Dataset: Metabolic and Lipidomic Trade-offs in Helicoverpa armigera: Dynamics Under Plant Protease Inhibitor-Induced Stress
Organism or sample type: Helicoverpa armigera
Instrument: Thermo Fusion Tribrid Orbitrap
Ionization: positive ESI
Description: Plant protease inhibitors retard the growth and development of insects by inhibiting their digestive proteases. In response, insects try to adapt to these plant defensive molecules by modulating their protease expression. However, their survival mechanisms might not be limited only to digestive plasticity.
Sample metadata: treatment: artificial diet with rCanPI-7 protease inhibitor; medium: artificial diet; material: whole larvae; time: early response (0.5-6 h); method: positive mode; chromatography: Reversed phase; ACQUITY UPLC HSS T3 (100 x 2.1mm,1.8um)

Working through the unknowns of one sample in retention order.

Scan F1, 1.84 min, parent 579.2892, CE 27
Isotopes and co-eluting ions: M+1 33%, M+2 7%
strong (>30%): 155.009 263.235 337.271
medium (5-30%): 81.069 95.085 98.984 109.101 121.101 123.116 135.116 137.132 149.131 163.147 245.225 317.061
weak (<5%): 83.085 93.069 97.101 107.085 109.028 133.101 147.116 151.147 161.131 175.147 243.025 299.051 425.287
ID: Low-mass fragments fit 163.147 C12H19+, 149.131 C11H17+, 137.132 C10H17+, 135.116 C10H15+, 123.116 C9H15+, 121.101 C9H13+, 109.101 C8H13+, 95.085 C7H11+, 81.069 C6H9+.

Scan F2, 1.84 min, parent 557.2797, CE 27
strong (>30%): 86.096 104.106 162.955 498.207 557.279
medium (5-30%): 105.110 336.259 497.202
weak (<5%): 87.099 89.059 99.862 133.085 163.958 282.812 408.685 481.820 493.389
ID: Low-mass fragments fit 104.106 C5H14NO+, 86.096 C5H12N+. Often a marker: 104.106 (choline), 86.096 (leucine or isoleucine immonium); isomers are possible.

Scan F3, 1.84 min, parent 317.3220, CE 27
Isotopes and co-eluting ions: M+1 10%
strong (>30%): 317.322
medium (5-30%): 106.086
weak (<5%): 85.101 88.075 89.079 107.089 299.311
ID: Low-mass fragments fit 106.086 C4H12NO2+, 88.075 C4H10NO+, 85.101 C6H13+.

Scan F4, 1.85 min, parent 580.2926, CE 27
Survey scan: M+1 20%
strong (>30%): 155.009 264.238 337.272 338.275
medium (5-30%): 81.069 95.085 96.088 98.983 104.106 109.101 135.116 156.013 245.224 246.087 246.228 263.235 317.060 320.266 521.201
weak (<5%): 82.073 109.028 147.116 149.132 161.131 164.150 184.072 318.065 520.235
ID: Low-mass fragments fit 135.116 C10H15+, 109.101 C8H13+, 104.106 C5H14NO+, 95.085 C7H11+, 81.069 C6H9+.

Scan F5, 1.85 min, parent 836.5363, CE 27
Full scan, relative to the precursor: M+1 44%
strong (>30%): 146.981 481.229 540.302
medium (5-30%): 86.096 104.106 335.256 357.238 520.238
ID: Low-mass fragments fit 104.106 C5H14NO+, 86.096 C5H12N+.

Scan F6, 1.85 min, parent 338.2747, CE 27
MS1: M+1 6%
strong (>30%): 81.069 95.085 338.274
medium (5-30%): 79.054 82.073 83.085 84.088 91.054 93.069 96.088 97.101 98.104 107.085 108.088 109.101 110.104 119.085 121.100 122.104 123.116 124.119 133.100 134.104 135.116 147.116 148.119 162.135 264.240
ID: Low-mass fragments fit 135.116 C10H15+, 133.100 C10H13+, 123.116 C9H15+, 121.100 C9H13+, 119.085 C9H11+, 109.101 C8H13+, 107.085 C8H11+, 97.101 C7H13+, 95.085 C7H11+, 93.069 C7H9+, 91.054 C7H7+, 83.085 C6H11+, 81.069 C6H9+, 79.054 C6H7+.

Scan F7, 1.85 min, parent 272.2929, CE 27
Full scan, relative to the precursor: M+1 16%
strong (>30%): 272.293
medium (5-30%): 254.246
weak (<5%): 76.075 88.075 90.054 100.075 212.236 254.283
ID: Best ion formula, uncertain: C17H38NO+.

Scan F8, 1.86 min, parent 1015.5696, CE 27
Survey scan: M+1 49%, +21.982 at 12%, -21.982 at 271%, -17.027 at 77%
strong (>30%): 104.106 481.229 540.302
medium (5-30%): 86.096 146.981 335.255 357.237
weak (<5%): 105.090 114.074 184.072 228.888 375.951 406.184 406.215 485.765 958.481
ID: Low-mass fragments fit 104.106 C5H14NO+, 86.096 C5H12N+. Often a marker: 104.106 (choline); isomers are possible.
